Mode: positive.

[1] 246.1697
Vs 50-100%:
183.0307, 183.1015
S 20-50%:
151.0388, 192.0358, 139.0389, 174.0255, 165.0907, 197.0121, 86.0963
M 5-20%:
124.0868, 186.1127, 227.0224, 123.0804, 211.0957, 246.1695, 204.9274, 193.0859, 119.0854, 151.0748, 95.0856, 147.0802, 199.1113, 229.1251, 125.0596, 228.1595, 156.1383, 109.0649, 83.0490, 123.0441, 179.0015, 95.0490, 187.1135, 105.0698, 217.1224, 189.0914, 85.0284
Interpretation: Best ion formula, uncertain: C12H24NO4+. Much of the strong signal is not assigned to this ion. RT = 92 s

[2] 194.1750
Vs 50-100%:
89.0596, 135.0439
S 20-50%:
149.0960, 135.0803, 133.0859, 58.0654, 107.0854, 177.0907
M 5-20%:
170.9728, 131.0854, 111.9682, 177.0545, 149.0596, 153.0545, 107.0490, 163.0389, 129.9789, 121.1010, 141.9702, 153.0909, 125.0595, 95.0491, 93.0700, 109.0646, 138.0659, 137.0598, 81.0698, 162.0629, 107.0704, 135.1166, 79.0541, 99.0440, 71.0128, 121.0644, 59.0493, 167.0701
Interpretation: Best ion formula, uncertain: C9H24NO3+. The call may need more than this one scan. RT = 93 s

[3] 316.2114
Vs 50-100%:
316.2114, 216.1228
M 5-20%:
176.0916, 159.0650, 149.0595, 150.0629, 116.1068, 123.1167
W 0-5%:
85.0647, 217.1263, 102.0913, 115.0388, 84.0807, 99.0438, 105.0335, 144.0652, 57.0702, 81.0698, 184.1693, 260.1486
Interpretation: Main product ions: 216.1228 C10H18NO4+, 176.0916 C7H14NO4+, 159.0650 C7H11O4+, 149.0595 C9H9O2+, 123.1167 C9H15+, 116.1068 C6H14NO+. [M+H]+ of C16H29NO5; best candidate, uncertain: COC(=O)CCC(=O)OCCN1C(C)(C)CC(O)CC1(C)C. (p = 0.63). RT = 94 s.
Candidates for C16H29NO5 [M+H]+, with the chance of each: COC(=O)CCC(=O)OCCN1C(C)(C)CC(O)CC1(C)C, p=63%; C=C(CC(=O)OC)OOCCN1C(C)(C)CC(O)CC1(C)C, p=6%; COC(=O)CCC(=O)OCCN1C(C)(C)CCC(O)C1(C)C, p=3%; none of these, p=28%

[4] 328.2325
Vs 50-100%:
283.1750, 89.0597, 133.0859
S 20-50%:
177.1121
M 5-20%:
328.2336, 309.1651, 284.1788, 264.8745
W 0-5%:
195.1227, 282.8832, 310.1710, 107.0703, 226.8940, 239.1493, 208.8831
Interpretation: Assigned ions: 283.1750 C12H27O7+, 177.1121 C8H17O4+, 133.0859 C6H13O3+, 89.0597 C4H9O2+. [M+NH4]+ of C14H30O7; best candidate, uncertain: CCOCCOCCOCCOCCOCCOCCO. Class: Organooxygen compounds. (p = 0.62). RT = 94 s.
Candidates for C14H30O7 [M+NH4]+, with the chance of each: CCOCCOCCOCCOCCOCCOCCO, p=62%; none of these, p=38%

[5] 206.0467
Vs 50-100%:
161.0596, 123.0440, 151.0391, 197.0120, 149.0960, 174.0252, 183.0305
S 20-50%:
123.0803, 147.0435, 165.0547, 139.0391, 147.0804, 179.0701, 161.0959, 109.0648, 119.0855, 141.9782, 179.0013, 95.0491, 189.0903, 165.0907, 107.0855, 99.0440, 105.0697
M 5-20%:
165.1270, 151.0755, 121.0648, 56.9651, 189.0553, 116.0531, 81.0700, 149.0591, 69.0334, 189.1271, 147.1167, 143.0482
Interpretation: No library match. Formula: undetermined. Fragments with one fitting formula: 139.0391 C7H7O3+, 109.0648 C7H9O+, 99.0440 C5H7O2+, 95.0491 C6H7O+, 81.0700 C6H9+. RT = 96 s

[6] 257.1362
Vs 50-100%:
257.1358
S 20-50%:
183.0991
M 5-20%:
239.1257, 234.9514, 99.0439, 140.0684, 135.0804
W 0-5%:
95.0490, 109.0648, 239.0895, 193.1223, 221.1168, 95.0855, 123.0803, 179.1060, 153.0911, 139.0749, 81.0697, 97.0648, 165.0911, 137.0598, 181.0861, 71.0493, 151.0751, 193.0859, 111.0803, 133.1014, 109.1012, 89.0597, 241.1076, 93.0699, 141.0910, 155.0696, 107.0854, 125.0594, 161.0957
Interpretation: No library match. Formula: undetermined. Neutral losses: H2O to 239.1257. Fragments with one fitting formula: 133.1014 C10H13+, 99.0439 C5H7O2+, 95.0855 C7H11+, 81.0697 C6H9+, 71.0493 C4H7O+. RT = 96 s

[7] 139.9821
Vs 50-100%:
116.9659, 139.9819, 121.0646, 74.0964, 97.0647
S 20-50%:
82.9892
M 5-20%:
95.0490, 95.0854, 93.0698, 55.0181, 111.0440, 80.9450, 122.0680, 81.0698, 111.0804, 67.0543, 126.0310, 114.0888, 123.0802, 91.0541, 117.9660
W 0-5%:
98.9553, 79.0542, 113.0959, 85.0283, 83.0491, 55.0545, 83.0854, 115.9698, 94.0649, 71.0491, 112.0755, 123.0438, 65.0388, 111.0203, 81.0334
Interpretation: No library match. Formula: undetermined. RT = 99 s

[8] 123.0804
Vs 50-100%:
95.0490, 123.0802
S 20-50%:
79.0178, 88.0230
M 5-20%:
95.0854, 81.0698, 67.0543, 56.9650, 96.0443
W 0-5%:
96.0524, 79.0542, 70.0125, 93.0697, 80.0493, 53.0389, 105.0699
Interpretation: Peaks explained: 95.0490 C6H7O+, 79.0178 C5H3O+. Ion C8H11O+, likely [M+H]+ of C8H10O; structure open. (p = 0.89). RT = 100 s

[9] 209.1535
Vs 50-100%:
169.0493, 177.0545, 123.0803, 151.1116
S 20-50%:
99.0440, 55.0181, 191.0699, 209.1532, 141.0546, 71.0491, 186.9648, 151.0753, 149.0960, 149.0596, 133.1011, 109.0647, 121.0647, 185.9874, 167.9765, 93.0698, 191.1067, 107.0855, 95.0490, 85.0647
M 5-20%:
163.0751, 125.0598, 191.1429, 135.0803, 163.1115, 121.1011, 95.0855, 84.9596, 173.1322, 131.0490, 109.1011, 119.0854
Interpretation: Ion C13H21O2+, likely [M+H]+ of C13H20O2; structure open. (p = 0.82). RT = 101 s

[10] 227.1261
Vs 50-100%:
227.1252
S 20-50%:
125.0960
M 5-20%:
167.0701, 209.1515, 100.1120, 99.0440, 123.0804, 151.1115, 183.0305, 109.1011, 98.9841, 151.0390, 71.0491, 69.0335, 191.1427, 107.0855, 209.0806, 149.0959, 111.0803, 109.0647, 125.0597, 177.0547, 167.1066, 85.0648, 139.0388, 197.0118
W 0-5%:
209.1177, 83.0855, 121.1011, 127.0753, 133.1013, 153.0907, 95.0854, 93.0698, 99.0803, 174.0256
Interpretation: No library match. Formula: undetermined. Fragments with one fitting formula: 167.0701 C9H11O3+, 151.1115 C10H15O+, 125.0960 C8H13O+, 109.1011 C8H13+, 99.0440 C5H7O2+. RT = 102 s

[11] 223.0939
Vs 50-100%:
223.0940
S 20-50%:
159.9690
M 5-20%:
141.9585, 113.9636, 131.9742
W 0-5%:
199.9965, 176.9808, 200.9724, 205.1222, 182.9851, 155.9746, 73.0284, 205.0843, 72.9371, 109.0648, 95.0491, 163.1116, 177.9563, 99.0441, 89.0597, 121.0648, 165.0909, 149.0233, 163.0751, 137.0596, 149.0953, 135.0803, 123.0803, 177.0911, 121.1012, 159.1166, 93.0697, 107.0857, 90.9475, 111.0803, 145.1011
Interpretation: Best ion formula, uncertain: C10H16NaO4+. Another ion of the same compound would help confirm this. RT = 103 s

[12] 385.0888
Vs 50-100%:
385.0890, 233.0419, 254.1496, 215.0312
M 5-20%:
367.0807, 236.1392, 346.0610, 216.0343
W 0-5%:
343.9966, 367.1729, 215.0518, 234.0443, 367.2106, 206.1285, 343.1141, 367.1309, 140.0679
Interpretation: Best ion formula, uncertain: C18H18NaO8+. (p = 0.77). RT = 103 s

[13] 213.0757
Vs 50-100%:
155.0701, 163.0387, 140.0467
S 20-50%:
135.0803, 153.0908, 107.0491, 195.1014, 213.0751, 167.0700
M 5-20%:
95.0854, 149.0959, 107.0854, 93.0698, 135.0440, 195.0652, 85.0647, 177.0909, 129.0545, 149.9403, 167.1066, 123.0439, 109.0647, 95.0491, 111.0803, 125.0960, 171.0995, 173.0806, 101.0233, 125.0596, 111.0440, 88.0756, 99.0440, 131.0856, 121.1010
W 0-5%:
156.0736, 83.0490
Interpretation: [M+H]+ of C10H12O5; best candidate, uncertain: Danielone, COc1cc(C(=O)CO)cc(OC)c1O. (p = 0.64). RT = 104 s.
Candidates for C10H12O5 [M+H]+, with the chance of each: Danielone, COc1cc(C(=O)CO)cc(OC)c1O, p=64%; none of these, p=36%

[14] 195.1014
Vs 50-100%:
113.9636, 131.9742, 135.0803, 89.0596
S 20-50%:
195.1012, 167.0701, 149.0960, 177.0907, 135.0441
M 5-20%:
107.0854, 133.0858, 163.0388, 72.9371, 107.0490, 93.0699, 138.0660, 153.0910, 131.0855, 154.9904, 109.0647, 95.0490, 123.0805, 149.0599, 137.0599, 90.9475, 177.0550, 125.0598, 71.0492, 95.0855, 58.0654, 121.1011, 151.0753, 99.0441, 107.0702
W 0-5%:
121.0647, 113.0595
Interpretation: Ion C11H15O3+, likely [M+H]+ of C11H14O3; structure open. (p = 0.83). RT = 104 s

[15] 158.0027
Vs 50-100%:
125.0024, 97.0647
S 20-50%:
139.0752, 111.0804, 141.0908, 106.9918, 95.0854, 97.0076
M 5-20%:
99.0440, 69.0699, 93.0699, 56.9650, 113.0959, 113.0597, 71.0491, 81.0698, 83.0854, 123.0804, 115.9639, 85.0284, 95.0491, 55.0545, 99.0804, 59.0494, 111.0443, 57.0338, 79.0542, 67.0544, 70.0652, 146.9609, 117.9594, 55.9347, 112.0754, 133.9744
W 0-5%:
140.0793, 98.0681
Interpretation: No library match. Formula: undetermined. Fragments with one fitting formula: 85.0284 C4H5O2+. RT = 105 s

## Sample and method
Source given for the study: built environment
Acquired on: Q Exactive
Study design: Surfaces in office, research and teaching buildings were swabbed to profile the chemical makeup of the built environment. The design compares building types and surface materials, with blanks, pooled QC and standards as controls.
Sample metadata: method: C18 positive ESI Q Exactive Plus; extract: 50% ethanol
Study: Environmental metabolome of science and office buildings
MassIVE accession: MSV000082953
